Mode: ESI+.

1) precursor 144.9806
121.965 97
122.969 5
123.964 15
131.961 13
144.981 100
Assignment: Likely inorganic or metal-containing ion. (p = 0.80). It comes off at 14.0 min.

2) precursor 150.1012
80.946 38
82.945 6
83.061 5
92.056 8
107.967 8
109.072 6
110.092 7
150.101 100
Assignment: Best ion formula, uncertain: C8H12N3+. This scan alone may not settle the call. It comes off at 13.9 min.

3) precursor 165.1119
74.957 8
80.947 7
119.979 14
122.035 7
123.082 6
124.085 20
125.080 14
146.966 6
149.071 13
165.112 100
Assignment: Best ion formula, uncertain: C8H13N4+. This scan alone may not settle the call. It comes off at 14.4 min.

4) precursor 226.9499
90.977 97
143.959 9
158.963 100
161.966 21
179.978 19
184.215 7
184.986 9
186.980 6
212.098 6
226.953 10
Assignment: Likely inorganic or metal-containing ion. (p = 0.80). It comes off at 14.5 min.

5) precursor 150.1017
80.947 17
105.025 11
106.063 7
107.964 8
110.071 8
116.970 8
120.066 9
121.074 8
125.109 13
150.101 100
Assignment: Best ion formula, uncertain: C8H12N3+. This scan alone may not settle the call. It comes off at 14.0 min.

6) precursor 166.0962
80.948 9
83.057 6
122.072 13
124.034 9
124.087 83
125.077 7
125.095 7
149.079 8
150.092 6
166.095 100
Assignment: Best ion formula, uncertain: C8H12N3O+. This scan alone may not settle the call. It comes off at 14.0 min.

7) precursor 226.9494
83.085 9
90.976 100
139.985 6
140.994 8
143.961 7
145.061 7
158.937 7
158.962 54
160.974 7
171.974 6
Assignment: Likely inorganic or metal-containing ion. (p = 0.80). It comes off at 14.5 min.

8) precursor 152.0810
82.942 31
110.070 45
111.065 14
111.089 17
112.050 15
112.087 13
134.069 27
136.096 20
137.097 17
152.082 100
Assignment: Best ion formula, uncertain: C7H10N3O+. It comes off at 14.0 min.

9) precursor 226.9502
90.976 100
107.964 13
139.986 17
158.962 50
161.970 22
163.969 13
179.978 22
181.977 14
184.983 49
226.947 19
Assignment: Likely inorganic or metal-containing ion. This scan alone may not settle the call. (p = 0.78). It comes off at 13.9 min.

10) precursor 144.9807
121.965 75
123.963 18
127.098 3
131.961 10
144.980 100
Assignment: Likely inorganic or metal-containing ion. (p = 0.80). It comes off at 14.1 min.

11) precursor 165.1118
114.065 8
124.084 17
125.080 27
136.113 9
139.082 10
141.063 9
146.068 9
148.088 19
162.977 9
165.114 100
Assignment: Best ion formula, uncertain: C8H13N4+. This scan alone may not settle the call. It comes off at 14.1 min.

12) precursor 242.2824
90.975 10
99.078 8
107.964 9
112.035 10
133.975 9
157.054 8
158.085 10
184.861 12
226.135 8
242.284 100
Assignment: Best ion formula, uncertain: C16H36N+. This scan alone may not settle the call. It comes off at 14.4 min.

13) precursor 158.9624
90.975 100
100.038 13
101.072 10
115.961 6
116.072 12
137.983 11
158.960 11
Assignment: Reads as salt cluster ion (C2H2O4Na3+). This scan alone may not settle the call. (p = 0.94). It comes off at 14.3 min.

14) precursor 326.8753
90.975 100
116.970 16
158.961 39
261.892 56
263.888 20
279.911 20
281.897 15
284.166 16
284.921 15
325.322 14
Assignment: Likely inorganic or metal-containing ion. This scan alone may not settle the call. (p = 0.78). It comes off at 13.8 min.

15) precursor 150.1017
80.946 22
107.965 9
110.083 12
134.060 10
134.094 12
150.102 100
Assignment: Best ion formula, uncertain: C8H12N3+. This scan alone may not settle the call. It comes off at 14.0 min.

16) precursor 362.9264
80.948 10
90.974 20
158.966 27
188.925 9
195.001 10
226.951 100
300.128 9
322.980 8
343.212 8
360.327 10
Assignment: Likely inorganic or metal-containing ion. This scan alone may not settle the call. (p = 0.77). It comes off at 14.2 min.

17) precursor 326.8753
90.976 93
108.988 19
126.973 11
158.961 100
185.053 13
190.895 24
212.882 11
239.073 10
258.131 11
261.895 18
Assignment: Likely inorganic or metal-containing ion. This scan alone may not settle the call. (p = 0.71). It comes off at 14.3 min.

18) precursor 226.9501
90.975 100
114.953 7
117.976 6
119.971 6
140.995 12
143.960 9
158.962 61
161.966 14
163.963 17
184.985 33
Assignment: Likely inorganic or metal-containing ion. (p = 0.80). It comes off at 14.0 min.

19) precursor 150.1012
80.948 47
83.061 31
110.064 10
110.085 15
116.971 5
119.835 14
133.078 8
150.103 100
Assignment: Best ion formula, uncertain: C8H12N3+. This scan alone may not settle the call. It comes off at 13.8 min.

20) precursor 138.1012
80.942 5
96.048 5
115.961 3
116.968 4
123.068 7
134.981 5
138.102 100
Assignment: Best ion formula, uncertain: C7H12N3+. This scan alone may not settle the call. It comes off at 14.0 min.

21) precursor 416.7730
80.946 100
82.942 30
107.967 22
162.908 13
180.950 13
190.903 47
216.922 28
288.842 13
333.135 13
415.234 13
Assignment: Likely inorganic or metal-containing ion. This scan alone may not settle the call. (p = 0.58). It comes off at 13.6 min.

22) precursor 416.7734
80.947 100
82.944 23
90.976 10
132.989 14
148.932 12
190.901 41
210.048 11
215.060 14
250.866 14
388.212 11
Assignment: Likely inorganic or metal-containing ion. This scan alone may not settle the call. (p = 0.55). It comes off at 13.7 min.

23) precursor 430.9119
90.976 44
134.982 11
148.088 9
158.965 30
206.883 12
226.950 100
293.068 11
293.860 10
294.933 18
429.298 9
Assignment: Likely inorganic or metal-containing ion. (p = 0.80). It comes off at 14.5 min.

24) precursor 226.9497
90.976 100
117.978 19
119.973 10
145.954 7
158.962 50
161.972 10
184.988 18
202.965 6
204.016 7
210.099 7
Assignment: Likely inorganic or metal-containing ion. This scan alone may not settle the call. (p = 0.78). It comes off at 14.5 min.

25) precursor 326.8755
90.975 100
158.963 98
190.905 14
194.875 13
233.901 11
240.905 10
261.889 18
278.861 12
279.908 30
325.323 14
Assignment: Likely inorganic or metal-containing ion. This scan alone may not settle the call. (p = 0.71). It comes off at 14.3 min.

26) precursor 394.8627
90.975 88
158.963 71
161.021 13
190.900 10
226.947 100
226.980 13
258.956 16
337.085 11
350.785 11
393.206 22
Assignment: Likely inorganic or metal-containing ion. (p = 0.80). It comes off at 14.2 min.

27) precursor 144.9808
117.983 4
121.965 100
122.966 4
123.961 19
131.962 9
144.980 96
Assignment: Likely inorganic or metal-containing ion. (p = 0.80). It comes off at 14.0 min.

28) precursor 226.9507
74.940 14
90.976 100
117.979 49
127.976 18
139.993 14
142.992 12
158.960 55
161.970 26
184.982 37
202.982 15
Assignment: Likely inorganic or metal-containing ion. (p = 0.80). It comes off at 14.0 min.

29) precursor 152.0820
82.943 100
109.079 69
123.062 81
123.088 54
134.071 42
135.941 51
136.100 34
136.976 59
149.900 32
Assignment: Best ion formula, uncertain: C7H10N3O+. This scan alone may not settle the call. It comes off at 13.9 min.

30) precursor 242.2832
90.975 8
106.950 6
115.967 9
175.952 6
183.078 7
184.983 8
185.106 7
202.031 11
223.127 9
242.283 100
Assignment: Best ion formula, uncertain: C16H36N+. This scan alone may not settle the call. It comes off at 14.5 min.

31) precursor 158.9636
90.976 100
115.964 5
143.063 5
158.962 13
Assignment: Reads as salt cluster ion (C2H2O4Na3+). This scan alone may not settle the call. (p = 0.95). It comes off at 13.7 min.

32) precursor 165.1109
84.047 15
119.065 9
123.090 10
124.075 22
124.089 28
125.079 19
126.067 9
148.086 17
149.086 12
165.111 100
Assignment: Best ion formula, uncertain: C6H14N4Na+. This spectrum alone may not be enough to confirm it. It comes off at 14.5 min.

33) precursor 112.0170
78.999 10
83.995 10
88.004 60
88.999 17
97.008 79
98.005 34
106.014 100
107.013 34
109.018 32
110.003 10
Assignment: No confident match or formula. It comes off at 13.9 min.

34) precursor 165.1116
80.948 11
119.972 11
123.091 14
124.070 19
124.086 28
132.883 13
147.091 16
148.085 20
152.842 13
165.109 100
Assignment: Precursor loses NH3 to 148.085. Fragments with one fitting formula: 123.091 C7H11N2+. It comes off at 14.3 min.

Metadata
Species: Citrus sinensis
MS platform: maXis 4G
Preparation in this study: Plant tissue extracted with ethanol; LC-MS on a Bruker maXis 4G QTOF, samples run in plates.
Hlb disease rating: 3
Genotype: rootstock: Cleopatra Mandarin
Material: Roots
Strain: Temple
Data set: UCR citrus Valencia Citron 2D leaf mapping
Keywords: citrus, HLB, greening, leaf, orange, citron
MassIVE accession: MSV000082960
